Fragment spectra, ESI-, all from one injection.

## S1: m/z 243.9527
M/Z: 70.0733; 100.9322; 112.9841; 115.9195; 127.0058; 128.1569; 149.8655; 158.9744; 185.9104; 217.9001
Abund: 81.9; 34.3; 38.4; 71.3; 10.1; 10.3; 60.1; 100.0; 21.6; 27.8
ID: Reads as inorganic or metal-containing ion. Confidence 0.80. Retention time: 27.0 min. Energy setting: 21.5.

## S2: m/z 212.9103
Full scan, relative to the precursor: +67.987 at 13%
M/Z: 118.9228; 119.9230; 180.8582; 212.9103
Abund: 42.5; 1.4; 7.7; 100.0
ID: Reads as inorganic or metal-containing ion. Confidence 0.80. Retention time: 27.1 min. Energy setting: 21.5.

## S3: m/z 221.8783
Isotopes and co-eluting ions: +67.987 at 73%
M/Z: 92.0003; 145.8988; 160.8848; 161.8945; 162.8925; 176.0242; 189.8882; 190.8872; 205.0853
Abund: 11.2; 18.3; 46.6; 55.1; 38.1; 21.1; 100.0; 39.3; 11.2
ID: Reads as inorganic or metal-containing ion. Confidence 0.80. Retention time: 27.0 min. Energy setting: 21.5.

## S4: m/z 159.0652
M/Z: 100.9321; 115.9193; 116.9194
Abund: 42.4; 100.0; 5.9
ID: Reads as inorganic or metal-containing ion. Confidence 0.80. The spectrum may be mixed. Retention time: 27.0 min. Energy setting: 21.5.

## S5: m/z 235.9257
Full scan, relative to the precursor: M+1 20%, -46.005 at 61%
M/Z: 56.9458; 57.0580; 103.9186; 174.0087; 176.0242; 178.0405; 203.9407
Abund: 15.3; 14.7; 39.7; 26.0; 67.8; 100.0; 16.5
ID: Reads as inorganic or metal-containing ion. This scan alone may not settle the call. Confidence 0.78. Retention time: 27.0 min. Energy setting: 21.5.

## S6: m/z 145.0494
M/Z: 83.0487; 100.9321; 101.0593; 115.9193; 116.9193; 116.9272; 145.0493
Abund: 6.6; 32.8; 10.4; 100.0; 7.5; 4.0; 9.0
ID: Reads as inorganic or metal-containing ion. Confidence 0.80. The spectrum may be mixed. Retention time: 27.0 min. Energy setting: 21.5.

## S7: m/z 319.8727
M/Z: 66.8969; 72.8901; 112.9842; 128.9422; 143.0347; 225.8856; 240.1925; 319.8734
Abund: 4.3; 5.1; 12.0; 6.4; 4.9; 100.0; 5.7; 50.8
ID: Reads as inorganic or metal-containing ion. This scan alone may not settle the call. Confidence 0.78. Retention time: 27.1 min. Energy setting: 21.5.

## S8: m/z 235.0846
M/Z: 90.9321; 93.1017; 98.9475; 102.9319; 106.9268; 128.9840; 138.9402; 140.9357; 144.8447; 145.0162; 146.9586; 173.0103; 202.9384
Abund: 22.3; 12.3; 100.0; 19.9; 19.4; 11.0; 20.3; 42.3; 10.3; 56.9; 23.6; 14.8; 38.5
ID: Reads as inorganic or metal-containing ion. This scan alone may not settle the call. Confidence 0.78. Retention time: 27.0 min. Energy setting: 21.5.

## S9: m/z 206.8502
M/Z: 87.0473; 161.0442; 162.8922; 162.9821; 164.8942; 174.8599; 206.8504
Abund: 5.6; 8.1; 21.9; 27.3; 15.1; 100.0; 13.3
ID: Reads as inorganic or metal-containing ion. Confidence 0.80. The spectrum may be mixed. Retention time: 27.1 min. Energy setting: 21.5.

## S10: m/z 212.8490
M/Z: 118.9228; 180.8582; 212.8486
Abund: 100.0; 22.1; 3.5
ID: Reads as inorganic or metal-containing ion. Confidence 0.80. The spectrum may be mixed. Retention time: 27.0 min. Energy setting: 21.5.

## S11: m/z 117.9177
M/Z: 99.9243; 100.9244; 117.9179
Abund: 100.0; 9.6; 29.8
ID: Reads as inorganic or metal-containing ion. This scan alone may not settle the call. Confidence 0.78. The spectrum may be mixed. Retention time: 27.1 min. Energy setting: 21.5.

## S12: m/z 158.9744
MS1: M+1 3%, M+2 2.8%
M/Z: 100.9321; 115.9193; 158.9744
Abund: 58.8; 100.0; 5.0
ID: Reads as inorganic or metal-containing ion. Confidence 0.80. Retention time: 27.0 min. Energy setting: 21.5.

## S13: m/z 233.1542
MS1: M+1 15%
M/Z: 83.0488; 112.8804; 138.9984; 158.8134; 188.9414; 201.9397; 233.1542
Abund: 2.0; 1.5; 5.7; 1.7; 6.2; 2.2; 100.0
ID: Reads as inorganic or metal-containing ion. This scan alone may not settle the call. Confidence 0.78. Retention time: 27.1 min. Energy setting: 21.5.

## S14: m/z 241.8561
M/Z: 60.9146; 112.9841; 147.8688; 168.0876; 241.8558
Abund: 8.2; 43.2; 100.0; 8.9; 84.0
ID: Reads as inorganic or metal-containing ion. Confidence 0.65. Retention time: 27.0 min. Energy setting: 21.5.

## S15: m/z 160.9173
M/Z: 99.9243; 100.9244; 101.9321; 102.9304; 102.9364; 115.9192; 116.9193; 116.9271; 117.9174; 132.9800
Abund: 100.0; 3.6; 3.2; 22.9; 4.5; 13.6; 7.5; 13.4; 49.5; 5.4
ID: Reads as inorganic or metal-containing ion. Confidence 0.80. The spectrum may be mixed. Retention time: 27.0 min. Energy setting: 21.5.

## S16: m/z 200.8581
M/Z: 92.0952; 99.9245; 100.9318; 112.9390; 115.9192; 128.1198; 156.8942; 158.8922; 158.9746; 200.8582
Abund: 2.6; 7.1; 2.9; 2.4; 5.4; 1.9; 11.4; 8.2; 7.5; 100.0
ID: Reads as inorganic or metal-containing ion. Confidence 0.80. Retention time: 27.1 min. Energy setting: 21.5.

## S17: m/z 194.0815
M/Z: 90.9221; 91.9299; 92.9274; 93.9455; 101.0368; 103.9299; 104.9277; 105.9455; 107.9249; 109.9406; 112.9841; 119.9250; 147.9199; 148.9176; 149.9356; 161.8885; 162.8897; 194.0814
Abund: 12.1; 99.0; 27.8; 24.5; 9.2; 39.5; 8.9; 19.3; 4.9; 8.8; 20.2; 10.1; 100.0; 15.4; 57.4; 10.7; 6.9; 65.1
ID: Reads as inorganic or metal-containing ion. Confidence 0.80. The spectrum may be mixed. Retention time: 27.1 min. Energy setting: 21.5.

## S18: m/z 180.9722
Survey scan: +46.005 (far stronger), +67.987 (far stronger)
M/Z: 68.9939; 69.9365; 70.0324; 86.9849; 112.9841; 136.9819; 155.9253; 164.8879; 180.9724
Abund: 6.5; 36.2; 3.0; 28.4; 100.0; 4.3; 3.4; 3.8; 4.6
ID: Reads as inorganic or metal-containing ion. Confidence 0.80. Retention time: 27.0 min. Energy setting: 21.5.

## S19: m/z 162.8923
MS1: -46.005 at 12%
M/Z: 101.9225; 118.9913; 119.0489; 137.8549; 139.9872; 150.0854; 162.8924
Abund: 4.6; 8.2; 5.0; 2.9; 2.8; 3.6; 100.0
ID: Reads as inorganic or metal-containing ion. This scan alone may not settle the call. Confidence 0.78. Retention time: 27.0 min. Energy setting: 21.5.

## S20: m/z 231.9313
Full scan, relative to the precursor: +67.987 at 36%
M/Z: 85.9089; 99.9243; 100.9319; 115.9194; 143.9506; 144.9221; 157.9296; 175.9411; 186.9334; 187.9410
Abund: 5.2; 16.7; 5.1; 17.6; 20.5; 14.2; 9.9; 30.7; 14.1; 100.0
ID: Reads as inorganic or metal-containing ion. Confidence 0.80. Retention time: 27.0 min. Energy setting: 21.5.

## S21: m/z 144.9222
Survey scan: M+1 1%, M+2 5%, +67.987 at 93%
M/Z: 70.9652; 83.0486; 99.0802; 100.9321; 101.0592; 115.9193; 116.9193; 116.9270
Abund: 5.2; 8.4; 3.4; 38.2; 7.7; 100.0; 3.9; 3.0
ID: Reads as inorganic or metal-containing ion. Confidence 0.80. Retention time: 27.0 min. Energy setting: 21.5.

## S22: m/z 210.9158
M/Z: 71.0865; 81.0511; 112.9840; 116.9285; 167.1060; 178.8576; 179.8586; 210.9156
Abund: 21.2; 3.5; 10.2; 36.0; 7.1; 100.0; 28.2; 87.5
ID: Reads as inorganic or metal-containing ion. Confidence 0.80. The spectrum may be mixed. Retention time: 27.1 min. Energy setting: 21.5.

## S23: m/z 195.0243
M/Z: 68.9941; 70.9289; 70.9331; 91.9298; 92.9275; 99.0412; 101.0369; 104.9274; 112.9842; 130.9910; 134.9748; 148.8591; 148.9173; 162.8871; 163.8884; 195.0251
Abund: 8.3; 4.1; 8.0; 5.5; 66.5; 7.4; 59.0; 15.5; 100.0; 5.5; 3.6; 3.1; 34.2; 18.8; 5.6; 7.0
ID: Reads as inorganic or metal-containing ion. Confidence 0.80. The spectrum may be mixed. Retention time: 27.0 min. Energy setting: 21.5.

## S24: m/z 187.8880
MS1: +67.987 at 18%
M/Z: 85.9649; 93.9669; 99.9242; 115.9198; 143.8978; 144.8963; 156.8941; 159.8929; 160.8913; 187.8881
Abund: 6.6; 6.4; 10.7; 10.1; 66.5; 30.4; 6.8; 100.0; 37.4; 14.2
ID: Reads as inorganic or metal-containing ion. Confidence 0.80. Retention time: 27.1 min. Energy setting: 21.5.

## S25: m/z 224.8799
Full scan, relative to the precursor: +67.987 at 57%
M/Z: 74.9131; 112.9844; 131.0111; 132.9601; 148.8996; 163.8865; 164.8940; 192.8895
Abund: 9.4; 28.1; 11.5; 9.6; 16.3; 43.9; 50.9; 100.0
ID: Reads as inorganic or metal-containing ion. Confidence 0.80. Retention time: 27.1 min. Energy setting: 21.5.

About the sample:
Species: Solanum lycopersicum
Acquired on: Thermo Q Exactive Plus Orbitrap
Preparation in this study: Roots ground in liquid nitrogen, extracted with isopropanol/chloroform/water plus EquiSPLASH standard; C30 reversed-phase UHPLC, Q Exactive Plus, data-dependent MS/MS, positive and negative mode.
Run details: material: roots; strain: Moneymaker; extract: isopropanol/chloroform/methanol lipid extraction; treatment: hypoxia (48 h waterlogging); method: C30 reversed phase, negative mode
Study: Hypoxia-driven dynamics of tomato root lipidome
